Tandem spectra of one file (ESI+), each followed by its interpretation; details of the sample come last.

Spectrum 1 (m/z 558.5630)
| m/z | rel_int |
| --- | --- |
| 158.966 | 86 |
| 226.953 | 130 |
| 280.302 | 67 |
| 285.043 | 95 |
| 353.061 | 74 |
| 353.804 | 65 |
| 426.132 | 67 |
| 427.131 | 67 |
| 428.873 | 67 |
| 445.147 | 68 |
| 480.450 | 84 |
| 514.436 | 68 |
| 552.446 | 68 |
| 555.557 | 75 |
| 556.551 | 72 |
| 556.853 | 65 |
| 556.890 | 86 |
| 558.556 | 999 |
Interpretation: Best ion formula, uncertain: C36H73NNaO+. This ion alone may not settle the call. Elutes at 12.3 min.

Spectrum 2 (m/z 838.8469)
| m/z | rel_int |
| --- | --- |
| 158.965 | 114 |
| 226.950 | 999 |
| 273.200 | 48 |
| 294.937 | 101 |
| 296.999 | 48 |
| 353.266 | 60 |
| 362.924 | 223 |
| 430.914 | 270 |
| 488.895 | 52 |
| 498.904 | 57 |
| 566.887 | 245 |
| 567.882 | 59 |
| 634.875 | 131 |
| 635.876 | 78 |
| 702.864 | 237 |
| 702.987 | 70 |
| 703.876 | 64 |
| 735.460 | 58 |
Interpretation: Likely salt cluster ion: C12H8O20F6Na11+. A better scan would help confirm this. Elutes at 11.9 min.

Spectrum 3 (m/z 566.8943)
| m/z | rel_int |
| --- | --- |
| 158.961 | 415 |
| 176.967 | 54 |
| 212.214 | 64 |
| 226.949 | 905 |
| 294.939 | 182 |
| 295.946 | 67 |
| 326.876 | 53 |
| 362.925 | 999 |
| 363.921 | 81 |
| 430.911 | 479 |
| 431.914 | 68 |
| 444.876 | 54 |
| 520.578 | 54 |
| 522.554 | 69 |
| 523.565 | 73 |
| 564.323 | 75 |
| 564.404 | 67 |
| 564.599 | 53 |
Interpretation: Reads as inorganic or metal-containing ion. Elutes at 12.0 min.

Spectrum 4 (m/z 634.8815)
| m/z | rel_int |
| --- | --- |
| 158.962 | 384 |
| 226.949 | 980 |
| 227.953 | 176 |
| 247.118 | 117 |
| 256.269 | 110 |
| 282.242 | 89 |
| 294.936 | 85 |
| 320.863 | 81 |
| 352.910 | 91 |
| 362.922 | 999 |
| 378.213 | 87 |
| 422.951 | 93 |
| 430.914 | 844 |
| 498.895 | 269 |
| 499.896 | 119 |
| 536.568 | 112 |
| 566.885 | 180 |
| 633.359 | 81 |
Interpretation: Reads as inorganic or metal-containing ion. Elutes at 12.4 min.

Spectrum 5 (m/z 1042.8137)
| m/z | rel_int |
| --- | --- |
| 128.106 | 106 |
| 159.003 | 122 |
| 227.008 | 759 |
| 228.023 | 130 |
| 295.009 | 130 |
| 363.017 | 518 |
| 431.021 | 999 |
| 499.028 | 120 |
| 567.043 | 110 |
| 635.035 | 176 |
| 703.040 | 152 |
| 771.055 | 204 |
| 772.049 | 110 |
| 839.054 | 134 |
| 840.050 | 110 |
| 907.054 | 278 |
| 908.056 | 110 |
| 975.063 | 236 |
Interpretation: Best ion formula, uncertain: C64H109NNaO8+. This ion alone may not settle the call. Elutes at 12.4 min.

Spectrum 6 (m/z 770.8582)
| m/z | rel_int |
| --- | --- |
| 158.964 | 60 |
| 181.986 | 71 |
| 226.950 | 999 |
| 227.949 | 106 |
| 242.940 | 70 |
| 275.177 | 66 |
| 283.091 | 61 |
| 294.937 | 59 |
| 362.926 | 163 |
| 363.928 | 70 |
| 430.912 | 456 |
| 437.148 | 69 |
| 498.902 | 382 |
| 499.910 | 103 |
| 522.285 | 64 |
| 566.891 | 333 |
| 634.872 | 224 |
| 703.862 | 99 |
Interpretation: Likely salt cluster ion: C11H7O18F6Na10+. Elutes at 11.9 min.

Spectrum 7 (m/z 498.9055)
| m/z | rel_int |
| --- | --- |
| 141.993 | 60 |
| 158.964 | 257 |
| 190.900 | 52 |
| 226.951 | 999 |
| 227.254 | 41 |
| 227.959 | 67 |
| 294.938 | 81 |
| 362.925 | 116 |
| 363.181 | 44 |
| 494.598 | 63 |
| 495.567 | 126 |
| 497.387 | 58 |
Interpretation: Reads as inorganic or metal-containing ion. Elutes at 12.1 min.

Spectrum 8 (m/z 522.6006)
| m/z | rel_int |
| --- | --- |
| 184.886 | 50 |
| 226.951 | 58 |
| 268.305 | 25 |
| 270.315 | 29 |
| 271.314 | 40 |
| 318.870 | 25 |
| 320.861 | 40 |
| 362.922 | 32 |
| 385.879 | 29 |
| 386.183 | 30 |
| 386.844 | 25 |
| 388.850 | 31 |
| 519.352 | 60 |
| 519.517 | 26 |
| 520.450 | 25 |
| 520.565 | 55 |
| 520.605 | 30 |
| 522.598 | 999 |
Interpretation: Best ion formula, uncertain: C36H76N+. A better scan would help confirm this. Elutes at 11.7 min.

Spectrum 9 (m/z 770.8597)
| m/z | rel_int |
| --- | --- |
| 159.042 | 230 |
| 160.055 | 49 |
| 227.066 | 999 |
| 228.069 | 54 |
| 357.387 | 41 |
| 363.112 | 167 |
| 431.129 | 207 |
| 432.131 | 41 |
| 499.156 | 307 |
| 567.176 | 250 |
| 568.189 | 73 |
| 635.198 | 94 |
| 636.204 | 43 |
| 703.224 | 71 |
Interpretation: Likely salt cluster ion: C11H7O18F6Na10+. A better scan would help confirm this. Elutes at 12.5 min.

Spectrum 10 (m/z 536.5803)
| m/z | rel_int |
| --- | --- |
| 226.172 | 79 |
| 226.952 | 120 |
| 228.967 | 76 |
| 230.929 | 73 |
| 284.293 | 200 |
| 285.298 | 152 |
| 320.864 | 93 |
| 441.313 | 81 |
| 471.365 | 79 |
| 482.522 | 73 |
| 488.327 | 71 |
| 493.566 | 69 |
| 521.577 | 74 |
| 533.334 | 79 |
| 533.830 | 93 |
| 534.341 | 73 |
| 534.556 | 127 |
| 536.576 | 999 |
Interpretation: Main product ions: 493.566 C35H73+, 284.293 C18H38NO+. Best ion formula, uncertain: C36H74NO+. Elutes at 12.1 min.

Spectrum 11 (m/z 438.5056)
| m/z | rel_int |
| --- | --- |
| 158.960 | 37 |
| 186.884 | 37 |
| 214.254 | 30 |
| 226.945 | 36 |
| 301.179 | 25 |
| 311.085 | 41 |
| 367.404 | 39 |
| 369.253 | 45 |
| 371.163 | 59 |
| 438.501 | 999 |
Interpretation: Best ion formula, uncertain: C30H64N+. A better scan would help confirm this. Elutes at 11.8 min.

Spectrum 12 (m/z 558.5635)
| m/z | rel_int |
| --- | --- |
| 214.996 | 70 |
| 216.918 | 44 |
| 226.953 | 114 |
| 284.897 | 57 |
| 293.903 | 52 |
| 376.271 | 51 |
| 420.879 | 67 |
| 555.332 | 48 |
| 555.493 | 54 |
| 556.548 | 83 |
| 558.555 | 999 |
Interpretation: Best ion formula, uncertain: C36H73NNaO+. This ion alone may not settle the call. Elutes at 12.1 min.

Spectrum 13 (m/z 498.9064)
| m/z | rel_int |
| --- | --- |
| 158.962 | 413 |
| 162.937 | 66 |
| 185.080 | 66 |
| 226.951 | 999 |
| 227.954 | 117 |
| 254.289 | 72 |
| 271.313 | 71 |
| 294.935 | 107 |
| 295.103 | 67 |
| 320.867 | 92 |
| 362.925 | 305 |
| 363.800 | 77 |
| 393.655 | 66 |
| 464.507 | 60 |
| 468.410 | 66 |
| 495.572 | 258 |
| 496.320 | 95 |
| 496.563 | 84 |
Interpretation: Reads as inorganic or metal-containing ion. Elutes at 11.6 min.

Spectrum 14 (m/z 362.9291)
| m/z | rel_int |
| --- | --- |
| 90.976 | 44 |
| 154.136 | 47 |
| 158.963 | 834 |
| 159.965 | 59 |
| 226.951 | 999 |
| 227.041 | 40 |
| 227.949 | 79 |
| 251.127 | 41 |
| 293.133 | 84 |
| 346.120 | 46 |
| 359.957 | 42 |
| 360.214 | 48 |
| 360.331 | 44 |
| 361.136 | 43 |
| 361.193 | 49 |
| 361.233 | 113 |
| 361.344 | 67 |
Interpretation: Reads as inorganic or metal-containing ion. Elutes at 12.1 min.

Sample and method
Organism or sample type: Cyanobacteria
Mass spectrometer: maXis
Preparation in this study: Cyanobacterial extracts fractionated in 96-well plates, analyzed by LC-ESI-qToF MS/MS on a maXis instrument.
Method: LC-ESI-qToF MS/MS, maXis
Title: Cyanobacteria
Repository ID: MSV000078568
